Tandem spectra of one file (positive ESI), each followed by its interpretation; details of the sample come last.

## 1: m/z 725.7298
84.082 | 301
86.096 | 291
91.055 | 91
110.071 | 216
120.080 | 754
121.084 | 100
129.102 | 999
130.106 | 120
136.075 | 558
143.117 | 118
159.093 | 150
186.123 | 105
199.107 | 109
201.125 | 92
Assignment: By mass alone: 120.080 C8H10N+, 110.071 C5H8N3+, 86.096 C5H12N+. Ranked ion formulas (unconfirmed): C49H93N2O+ (score 0.10, explains 41%). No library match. Retention time: 4.4 min.

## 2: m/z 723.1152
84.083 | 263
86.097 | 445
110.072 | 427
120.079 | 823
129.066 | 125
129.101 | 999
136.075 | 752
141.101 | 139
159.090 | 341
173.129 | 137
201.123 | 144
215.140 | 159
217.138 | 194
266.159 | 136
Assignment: By mass alone: 86.097 C5H12N+. No confident formula. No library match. Retention time: 4.6 min.

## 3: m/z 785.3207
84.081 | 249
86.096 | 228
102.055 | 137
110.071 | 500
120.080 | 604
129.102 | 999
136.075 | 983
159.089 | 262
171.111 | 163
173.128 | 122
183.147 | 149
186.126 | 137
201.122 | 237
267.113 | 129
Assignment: By mass alone: 173.128 C8H17N2O2+, 129.102 C6H13N2O+, 120.080 C8H10N+, 110.071 C5H8N3+, 102.055 C4H8NO2+, 86.096 C5H12N+, 84.081 C5H10N+. No confident formula. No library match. Retention time: 4.7 min.

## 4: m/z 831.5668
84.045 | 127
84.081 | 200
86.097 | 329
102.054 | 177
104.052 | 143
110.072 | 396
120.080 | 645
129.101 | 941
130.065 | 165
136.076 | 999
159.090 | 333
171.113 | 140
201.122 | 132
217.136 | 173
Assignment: By mass alone: 171.113 C8H15N2O2+, 136.076 C8H10NO+, 130.065 C9H8N+, 120.080 C8H10N+, 86.097 C5H12N+, 84.045 C4H6NO+. No confident formula. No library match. Retention time: 4.7 min.

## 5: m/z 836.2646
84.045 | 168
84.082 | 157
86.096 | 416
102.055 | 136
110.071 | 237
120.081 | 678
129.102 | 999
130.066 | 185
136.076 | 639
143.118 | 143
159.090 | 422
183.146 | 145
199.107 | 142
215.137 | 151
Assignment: By mass alone: 143.118 C7H15N2O+, 136.076 C8H10NO+, 120.081 C8H10N+, 110.071 C5H8N3+, 102.055 C4H8NO2+, 86.096 C5H12N+, 84.045 C4H6NO+. No confident formula. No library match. Retention time: 4.7 min.

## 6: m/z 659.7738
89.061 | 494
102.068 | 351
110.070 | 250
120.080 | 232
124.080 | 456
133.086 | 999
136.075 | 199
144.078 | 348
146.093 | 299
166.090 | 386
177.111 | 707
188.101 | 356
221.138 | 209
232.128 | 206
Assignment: By mass alone: 133.086 C6H13O3+, 120.080 C8H10N+. No confident formula. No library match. Retention time: 4.8 min.

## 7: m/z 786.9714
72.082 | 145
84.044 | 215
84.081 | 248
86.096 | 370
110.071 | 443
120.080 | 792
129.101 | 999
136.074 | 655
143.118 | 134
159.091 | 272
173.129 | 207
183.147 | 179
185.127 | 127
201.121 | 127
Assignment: By mass alone: 173.129 C8H17N2O2+, 159.091 C10H11N2+, 143.118 C7H15N2O+, 110.071 C5H8N3+, 86.096 C5H12N+, 84.081 C5H10N+, 84.044 C4H6NO+. No confident formula. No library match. Retention time: 4.8 min.

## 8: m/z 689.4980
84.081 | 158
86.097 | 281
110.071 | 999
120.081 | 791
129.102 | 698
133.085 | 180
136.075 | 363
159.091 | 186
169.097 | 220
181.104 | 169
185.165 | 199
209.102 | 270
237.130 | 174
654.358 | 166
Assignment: By mass alone: 159.091 C10H11N2+, 129.102 C6H13N2O+, 120.081 C8H10N+, 86.097 C5H12N+, 84.081 C5H10N+. No confident formula. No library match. Retention time: 4.8 min.

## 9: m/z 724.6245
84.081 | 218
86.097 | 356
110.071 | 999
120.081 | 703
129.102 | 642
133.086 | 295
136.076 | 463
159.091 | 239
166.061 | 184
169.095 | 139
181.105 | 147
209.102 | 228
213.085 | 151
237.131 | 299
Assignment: By mass alone: 159.091 C10H11N2+, 136.076 C8H10NO+, 133.086 C6H13O3+, 129.102 C6H13N2O+, 120.081 C8H10N+, 110.071 C5H8N3+. No confident formula. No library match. Retention time: 4.8 min.

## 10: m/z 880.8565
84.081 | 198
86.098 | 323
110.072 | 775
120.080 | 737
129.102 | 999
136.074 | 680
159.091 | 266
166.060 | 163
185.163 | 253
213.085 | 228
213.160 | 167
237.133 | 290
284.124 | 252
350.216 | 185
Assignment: By mass alone: 159.091 C10H11N2+, 129.102 C6H13N2O+, 120.080 C8H10N+. No confident formula. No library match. Retention time: 4.8 min.

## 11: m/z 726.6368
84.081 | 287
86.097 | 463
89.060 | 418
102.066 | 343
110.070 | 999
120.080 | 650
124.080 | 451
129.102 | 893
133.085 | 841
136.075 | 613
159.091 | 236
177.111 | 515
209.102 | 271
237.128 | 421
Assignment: By mass alone: 159.091 C10H11N2+, 136.075 C8H10NO+, 120.080 C8H10N+, 110.070 C5H8N3+, 102.066 C3H8N3O+, 86.097 C5H12N+, 84.081 C5H10N+. No confident formula. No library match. Retention time: 4.8 min.

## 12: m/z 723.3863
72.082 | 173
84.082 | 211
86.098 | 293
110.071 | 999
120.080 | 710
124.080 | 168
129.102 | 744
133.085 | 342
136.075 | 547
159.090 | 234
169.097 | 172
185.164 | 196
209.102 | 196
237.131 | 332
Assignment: Tentative composition C41H51N6O6+. (p = 0.52). Retention time: 4.8 min.
Peak formulas, by exact mass: m/z 110.071 C5H8N3+ | m/z 120.080 C8H10N+ | m/z 129.102 C6H13N2O+ | m/z 136.075 C8H10NO+ | m/z 169.097 C8H13N2O2+ | m/z 185.164 C10H21N2O+

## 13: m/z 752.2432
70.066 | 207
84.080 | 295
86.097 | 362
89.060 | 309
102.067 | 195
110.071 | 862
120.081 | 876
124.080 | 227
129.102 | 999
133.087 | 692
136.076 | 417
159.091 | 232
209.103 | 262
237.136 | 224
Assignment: By mass alone: 159.091 C10H11N2+, 136.076 C8H10NO+, 120.081 C8H10N+, 110.071 C5H8N3+, 89.060 C4H9O2+, 84.080 C5H10N+. No confident formula. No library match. Retention time: 4.9 min.

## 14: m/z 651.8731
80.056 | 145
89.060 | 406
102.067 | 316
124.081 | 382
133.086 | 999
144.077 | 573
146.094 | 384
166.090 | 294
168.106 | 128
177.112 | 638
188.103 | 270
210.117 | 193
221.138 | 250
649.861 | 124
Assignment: By mass alone: 144.077 C5H10N3O2+, 133.086 C6H13O3+, 89.060 C4H9O2+. No confident formula. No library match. Retention time: 4.9 min.

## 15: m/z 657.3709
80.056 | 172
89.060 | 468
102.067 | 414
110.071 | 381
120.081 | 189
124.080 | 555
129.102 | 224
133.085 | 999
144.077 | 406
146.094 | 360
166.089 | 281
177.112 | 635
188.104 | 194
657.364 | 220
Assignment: By mass alone: 144.077 C5H10N3O2+, 120.081 C8H10N+, 110.071 C5H8N3+, 89.060 C4H9O2+. No confident formula. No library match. Retention time: 4.9 min.

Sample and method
Sample origin: Homo sapiens
Mass spectrometer: impact
Material: intestinal biopsy
Clinical group: inflammatory bowel disease
